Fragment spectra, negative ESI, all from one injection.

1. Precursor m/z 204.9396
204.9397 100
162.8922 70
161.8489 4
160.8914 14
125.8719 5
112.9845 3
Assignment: Likely inorganic or metal-containing ion. Eluted at 2279 s. Energy setting: 21.5.

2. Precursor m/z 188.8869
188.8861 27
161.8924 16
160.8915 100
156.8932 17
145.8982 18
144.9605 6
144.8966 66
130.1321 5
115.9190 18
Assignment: Likely inorganic or metal-containing ion. Eluted at 2279 s. Energy setting: 21.5.

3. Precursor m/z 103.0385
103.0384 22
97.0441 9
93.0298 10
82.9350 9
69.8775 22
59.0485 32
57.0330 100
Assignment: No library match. Formula: undetermined. Losses from the precursor: CO2 to 59.0485, CH2O2 to 57.0330. Eluted at 2280 s. Energy setting: 21.5.

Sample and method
Organism: Solanum lycopersicum
MS platform: Thermo Q Exactive Plus Orbitrap
Preparation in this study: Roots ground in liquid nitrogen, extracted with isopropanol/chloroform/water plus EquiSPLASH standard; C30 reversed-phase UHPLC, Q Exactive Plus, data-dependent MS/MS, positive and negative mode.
Run details: strain: Moneymaker; method: C30 reversed phase, negative mode; treatment: control (no waterlogging); material: roots; extract: isopropanol/chloroform/methanol lipid extraction
Study: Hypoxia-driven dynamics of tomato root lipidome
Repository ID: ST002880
